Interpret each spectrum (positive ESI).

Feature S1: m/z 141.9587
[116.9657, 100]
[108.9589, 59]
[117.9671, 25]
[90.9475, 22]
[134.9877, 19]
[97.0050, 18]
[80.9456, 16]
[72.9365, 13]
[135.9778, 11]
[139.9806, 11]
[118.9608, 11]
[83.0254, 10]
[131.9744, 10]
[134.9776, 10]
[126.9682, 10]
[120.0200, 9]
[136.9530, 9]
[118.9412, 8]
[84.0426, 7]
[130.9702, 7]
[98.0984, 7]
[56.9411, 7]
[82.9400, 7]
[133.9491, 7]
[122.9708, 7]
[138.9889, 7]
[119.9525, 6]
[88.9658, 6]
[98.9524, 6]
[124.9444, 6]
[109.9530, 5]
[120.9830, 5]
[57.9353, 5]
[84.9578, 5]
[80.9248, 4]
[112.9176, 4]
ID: Reads as inorganic or metal-containing ion. Confidence 0.65. Retention time: 1.6 min.

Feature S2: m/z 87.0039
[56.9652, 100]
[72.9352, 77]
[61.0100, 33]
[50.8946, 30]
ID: Reads as inorganic or metal-containing ion. Confidence 0.65. Retention time: 1.2 min.

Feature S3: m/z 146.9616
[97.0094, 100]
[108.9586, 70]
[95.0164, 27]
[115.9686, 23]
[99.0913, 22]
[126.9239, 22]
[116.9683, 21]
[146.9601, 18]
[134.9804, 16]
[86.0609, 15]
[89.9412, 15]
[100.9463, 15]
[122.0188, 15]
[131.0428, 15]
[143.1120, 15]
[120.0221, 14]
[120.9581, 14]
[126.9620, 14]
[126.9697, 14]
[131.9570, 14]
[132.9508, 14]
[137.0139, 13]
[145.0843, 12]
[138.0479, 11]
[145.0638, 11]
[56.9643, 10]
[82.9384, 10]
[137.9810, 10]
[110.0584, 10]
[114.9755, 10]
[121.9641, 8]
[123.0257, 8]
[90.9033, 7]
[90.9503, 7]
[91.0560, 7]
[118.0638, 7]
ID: Not annotated. Retention time: 1.1 min.

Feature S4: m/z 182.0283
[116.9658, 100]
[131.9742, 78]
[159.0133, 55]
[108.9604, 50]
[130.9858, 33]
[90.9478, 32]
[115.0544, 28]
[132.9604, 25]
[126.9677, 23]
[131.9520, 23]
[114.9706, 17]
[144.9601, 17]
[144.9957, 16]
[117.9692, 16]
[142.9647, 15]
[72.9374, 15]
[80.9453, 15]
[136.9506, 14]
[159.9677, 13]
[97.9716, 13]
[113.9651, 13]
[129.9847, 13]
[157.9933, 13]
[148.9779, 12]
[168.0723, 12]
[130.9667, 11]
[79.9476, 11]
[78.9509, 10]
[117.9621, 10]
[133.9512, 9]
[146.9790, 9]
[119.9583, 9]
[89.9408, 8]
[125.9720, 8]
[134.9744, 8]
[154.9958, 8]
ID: Reads as inorganic or metal-containing ion. Confidence 0.65. Retention time: 0.9 min.

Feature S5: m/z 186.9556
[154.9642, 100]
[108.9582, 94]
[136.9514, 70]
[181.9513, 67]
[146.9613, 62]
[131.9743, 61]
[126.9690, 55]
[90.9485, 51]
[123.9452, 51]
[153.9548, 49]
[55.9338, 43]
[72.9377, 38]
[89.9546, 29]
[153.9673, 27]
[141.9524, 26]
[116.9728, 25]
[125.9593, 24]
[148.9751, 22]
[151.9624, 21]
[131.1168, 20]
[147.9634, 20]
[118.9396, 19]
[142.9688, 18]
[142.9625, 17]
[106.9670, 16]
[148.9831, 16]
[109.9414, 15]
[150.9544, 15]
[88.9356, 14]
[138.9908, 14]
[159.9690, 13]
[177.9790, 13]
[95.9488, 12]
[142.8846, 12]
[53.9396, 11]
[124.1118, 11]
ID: Reads as inorganic or metal-containing ion. Confidence 0.80. Retention time: 1.4 min.

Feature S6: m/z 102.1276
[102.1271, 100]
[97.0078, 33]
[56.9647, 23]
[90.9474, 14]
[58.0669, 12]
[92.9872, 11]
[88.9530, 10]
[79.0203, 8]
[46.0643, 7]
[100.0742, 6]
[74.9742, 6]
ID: Mass differences fit C4H8 to 46.0643. Ion C6H16N+, likely [M+H]+ of C6H15N; structure open. Some main peaks are unassigned, so the spectrum may be mixed. Retention time: 0.9 min.

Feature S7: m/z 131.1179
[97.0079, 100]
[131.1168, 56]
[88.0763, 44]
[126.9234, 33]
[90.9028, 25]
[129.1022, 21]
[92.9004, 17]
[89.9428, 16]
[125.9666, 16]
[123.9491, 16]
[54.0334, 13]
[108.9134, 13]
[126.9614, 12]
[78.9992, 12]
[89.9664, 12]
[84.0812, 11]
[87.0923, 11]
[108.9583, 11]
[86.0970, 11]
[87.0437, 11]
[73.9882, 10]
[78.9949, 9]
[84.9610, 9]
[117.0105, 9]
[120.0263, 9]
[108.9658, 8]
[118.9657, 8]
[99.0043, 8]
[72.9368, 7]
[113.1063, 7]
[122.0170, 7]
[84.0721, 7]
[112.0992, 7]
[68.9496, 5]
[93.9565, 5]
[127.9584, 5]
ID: Mass differences fit CH3NO to 86.0970. Peaks explained: 88.0763 C4H10NO+, 54.0334 C3H4N+. Ion C6H15N2O+, likely [M+H]+ of C6H14N2O; structure open. Some main peaks are unassigned, so the spectrum may be mixed. Retention time: 1.1 min.

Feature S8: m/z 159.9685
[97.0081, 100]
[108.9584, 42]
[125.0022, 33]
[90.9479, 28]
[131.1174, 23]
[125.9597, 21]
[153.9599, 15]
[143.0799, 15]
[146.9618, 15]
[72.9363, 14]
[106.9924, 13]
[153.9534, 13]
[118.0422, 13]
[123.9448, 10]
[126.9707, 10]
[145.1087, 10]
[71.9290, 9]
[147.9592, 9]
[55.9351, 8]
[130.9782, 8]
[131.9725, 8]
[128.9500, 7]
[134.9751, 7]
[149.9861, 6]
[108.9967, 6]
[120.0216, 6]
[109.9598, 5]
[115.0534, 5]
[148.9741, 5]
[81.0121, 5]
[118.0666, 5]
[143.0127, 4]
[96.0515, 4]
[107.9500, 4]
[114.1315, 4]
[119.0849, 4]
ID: Reads as inorganic or metal-containing ion. Confidence 0.80. Retention time: 0.9 min.

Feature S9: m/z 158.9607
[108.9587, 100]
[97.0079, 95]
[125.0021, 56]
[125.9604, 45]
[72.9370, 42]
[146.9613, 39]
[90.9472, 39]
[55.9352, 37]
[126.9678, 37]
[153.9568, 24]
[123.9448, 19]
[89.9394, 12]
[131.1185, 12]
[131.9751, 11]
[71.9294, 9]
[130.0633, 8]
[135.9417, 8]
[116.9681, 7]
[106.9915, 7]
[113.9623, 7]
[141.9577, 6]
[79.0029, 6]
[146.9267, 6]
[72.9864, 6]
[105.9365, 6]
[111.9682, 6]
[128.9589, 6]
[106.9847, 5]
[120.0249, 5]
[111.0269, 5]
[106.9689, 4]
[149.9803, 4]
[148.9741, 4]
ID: Reads as inorganic or metal-containing ion. Confidence 0.80. Retention time: 1.7 min.

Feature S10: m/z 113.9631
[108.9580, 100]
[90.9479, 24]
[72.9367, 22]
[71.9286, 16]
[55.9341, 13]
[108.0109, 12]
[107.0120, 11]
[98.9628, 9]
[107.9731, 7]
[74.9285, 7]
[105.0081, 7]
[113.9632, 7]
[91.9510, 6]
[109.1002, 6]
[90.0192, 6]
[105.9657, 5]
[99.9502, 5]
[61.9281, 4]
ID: Reads as inorganic or metal-containing ion. Confidence 0.80. Retention time: 1.4 min.

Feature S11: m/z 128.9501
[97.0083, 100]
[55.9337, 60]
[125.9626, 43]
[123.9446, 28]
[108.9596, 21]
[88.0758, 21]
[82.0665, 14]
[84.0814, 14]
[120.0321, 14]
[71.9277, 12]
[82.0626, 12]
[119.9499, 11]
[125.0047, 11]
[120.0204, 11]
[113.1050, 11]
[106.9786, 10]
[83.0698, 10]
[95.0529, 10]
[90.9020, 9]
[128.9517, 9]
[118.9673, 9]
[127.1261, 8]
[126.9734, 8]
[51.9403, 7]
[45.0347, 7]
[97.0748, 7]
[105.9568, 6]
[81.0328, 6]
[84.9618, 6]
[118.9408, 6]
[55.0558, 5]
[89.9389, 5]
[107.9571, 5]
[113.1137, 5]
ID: No annotation. Retention time: 1.1 min.

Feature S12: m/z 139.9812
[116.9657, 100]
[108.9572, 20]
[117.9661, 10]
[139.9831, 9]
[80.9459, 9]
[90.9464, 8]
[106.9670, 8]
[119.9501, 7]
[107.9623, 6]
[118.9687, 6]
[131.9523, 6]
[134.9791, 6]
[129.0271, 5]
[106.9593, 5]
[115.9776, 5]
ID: Reads as inorganic or metal-containing ion. Confidence 0.65. Retention time: 1.7 min.

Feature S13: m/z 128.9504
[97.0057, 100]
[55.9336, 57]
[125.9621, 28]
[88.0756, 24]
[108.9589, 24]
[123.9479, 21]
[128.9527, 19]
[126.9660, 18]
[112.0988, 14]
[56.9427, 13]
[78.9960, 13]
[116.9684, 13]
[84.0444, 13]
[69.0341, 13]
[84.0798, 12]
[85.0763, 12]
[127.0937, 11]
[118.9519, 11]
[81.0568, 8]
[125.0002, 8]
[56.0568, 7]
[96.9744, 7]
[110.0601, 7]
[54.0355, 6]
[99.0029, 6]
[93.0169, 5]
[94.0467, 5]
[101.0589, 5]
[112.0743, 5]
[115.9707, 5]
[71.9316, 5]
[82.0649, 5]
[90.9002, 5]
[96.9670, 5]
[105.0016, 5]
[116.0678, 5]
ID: No annotation. Retention time: 1.7 min.

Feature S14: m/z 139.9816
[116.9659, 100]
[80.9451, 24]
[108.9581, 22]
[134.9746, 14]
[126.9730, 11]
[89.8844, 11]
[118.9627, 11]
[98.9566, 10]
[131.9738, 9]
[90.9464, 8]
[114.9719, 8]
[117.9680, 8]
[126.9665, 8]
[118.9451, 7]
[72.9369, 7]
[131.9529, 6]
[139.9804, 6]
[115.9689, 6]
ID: Reads as inorganic or metal-containing ion. Confidence 0.65. Retention time: 1.2 min.

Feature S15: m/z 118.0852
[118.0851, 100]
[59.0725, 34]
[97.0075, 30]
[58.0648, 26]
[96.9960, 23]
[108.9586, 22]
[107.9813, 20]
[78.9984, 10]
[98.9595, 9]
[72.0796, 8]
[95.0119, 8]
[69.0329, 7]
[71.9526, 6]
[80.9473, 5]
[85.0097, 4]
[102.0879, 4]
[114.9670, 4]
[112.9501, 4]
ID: Mass differences fit CH2O2 to 72.0796, C2H4O2 to 58.0648. Retention time: 1.7 min.

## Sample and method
Instrument: UHPLC-ESI-MS qTof
Run type: blank
Data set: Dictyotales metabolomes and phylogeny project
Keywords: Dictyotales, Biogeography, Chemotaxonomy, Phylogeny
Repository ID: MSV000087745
